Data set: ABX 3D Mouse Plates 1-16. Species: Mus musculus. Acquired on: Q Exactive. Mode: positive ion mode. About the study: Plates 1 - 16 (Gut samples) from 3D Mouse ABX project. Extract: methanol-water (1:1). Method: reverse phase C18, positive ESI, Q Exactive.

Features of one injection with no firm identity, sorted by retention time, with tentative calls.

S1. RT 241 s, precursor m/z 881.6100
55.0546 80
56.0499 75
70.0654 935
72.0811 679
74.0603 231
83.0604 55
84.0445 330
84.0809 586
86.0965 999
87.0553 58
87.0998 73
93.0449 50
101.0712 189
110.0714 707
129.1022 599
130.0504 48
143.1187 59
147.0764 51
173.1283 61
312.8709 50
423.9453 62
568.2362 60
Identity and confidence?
Small ions: 173.1283 C8H17N2O2+, 147.0764 C5H11N2O3+, 129.1022 C6H13N2O+, 110.0714 C5H8N3+, 101.0712 C4H9N2O+, 87.0553 C3H7N2O+, 86.0965 C5H12N+, 84.0809 C5H10N+, 84.0445 C4H6NO+, 83.0604 C4H7N2+, 74.0603 C3H8NO+, 72.0811 C4H10N+, 70.0654 C4H8N+, 56.0499 C3H6N+, 55.0546 C4H7+. Often a marker: 110.0714 (histidine immonium), 86.0965 (leucine or isoleucine immonium), 84.0809 (lysine or pipecolate immonium); isomers are possible. No confident formula. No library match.

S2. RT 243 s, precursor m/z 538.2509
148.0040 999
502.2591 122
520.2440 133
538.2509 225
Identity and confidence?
Formula candidates: C24H41KN3O8+, score 0.08. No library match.

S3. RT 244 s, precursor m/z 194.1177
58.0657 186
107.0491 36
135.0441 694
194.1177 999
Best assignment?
[M]+ of C11H16NO2; best candidate, uncertain: (4-carboxyphenyl)methyl-trimethylazanium, C[N+](C)(C)Cc1ccc(C(=O)O)cc1. Estimated probability 0.58.
Ranked candidates for C11H16NO2 [M]+: (4-carboxyphenyl)methyl-trimethylazanium, C[N+](C)(C)Cc1ccc(C(=O)O)cc1: 58% | (3-carboxyphenyl)methyl-trimethylazanium, C[N+](C)(C)Cc1cccc(C(=O)O)c1: 6% | not listed: 36%
Peak assignments: 58.0657 C3H8N+ loss of C8H8O2 | 107.0491 C7H7O+ loss of C4H9NO | 135.0441 C8H7O2+ loss of C3H9N | 194.1177 precursor

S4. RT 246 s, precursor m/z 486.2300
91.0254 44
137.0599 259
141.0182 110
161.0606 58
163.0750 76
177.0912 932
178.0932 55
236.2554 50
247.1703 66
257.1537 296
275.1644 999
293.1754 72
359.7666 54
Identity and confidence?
Small ions: 141.0182 C6H5O4+, 137.0599 C8H9O2+. Formula candidates: C18H36N3O12+, score 0.32. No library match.

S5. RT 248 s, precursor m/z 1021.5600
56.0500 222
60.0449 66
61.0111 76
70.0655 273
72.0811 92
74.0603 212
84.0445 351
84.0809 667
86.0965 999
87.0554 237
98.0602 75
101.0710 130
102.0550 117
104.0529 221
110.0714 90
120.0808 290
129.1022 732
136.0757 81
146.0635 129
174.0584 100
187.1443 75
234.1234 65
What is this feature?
Small ions: 136.0757 C8H10NO+, 129.1022 C6H13N2O+, 120.0808 C8H10N+, 110.0714 C5H8N3+, 102.0550 C4H8NO2+, 101.0710 C4H9N2O+, 98.0602 C5H8NO+, 87.0554 C3H7N2O+, 86.0965 C5H12N+, 84.0809 C5H10N+, 84.0445 C4H6NO+, 74.0603 C3H8NO+, 72.0811 C4H10N+, 70.0655 C4H8N+, 60.0449 C2H6NO+, 56.0500 C3H6N+. Often a marker: 120.0808 (phenylalanine immonium), 86.0965 (leucine or isoleucine immonium), 84.0809 (lysine or pipecolate immonium); isomers are possible. No confident formula. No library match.

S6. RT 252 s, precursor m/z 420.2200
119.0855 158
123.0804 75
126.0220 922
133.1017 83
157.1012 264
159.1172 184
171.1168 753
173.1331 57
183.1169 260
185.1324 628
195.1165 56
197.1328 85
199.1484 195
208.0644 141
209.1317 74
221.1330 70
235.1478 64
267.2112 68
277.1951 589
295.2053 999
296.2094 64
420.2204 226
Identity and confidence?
Formula candidates: C23H34NO4S+, score 0.79. If right, neutral C23H33NO4S, [M+H]+. If C23H34NO4S+: fragments: 295.2053 C21H27O+, 277.1951 C21H25+, 267.2112 C20H27+, 235.1478 C18H19+, 221.1330 C17H17+, 209.1317 C16H17+, 208.0644 C7H14NO4S+, 199.1484 C15H19+, 197.1328 C15H17+, 195.1165 C15H15+, 185.1324 C14H17+, 183.1169 C14H15+, 173.1331 C13H17+, 171.1168 C13H15+, 159.1172 C12H15+, 157.1012 C12H13+, 133.1017 C10H13+, 126.0220 C2H8NO3S+, 123.0804 C8H11O+, 119.0855 C9H11+. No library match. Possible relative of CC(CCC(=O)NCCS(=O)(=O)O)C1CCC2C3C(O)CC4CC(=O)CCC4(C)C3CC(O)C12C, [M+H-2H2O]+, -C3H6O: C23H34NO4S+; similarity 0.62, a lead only.

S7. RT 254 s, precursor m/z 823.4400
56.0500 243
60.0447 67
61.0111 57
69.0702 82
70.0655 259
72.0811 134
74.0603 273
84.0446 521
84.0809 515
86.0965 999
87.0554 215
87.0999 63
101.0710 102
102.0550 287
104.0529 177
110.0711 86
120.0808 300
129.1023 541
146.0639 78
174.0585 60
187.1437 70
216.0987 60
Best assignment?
Small ions: 129.1023 C6H13N2O+, 120.0808 C8H10N+, 110.0711 C5H8N3+, 102.0550 C4H8NO2+, 101.0710 C4H9N2O+, 87.0554 C3H7N2O+, 86.0965 C5H12N+, 84.0809 C5H10N+, 84.0446 C4H6NO+, 74.0603 C3H8NO+, 72.0811 C4H10N+, 70.0655 C4H8N+, 69.0702 C5H9+, 60.0447 C2H6NO+, 56.0500 C3H6N+. Often a marker: 120.0808 (phenylalanine immonium), 86.0965 (leucine or isoleucine immonium), 84.0809 (lysine or pipecolate immonium); isomers are possible. No confident formula. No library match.

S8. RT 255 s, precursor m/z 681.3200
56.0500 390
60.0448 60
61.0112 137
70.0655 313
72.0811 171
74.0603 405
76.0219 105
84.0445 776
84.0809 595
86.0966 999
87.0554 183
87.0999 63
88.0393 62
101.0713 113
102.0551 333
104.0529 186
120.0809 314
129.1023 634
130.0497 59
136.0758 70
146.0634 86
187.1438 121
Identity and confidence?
Ion formula probably C32H54N2NaO8S2+. This ion alone may not settle the call. Estimated probability 0.55.
Peak assignments: 56.0500 C3H6N+ | 60.0448 C2H6NO+ | 61.0112 C2H5S+ | 70.0655 C4H8N+ | 72.0811 C4H10N+ | 74.0603 C3H8NO+ | 76.0219 C2H6NS+ | 84.0445 C4H6NO+ | 84.0809 C5H10N+ | 86.0966 C5H12N+ | 87.0554 C3H7N2O+ | 88.0393 C3H6NO2+ | 101.0713 C4H9N2O+ | 102.0551 C4H8NO2+ | 104.0529 C4H10NS+ | 120.0809 C8H10N+ | 129.1023 C6H13N2O+ | 130.0497 C5H8NO3+ | 136.0758 C8H10NO+ | 146.0634 C6H12NOS+ | 187.1438 C9H19N2O2+
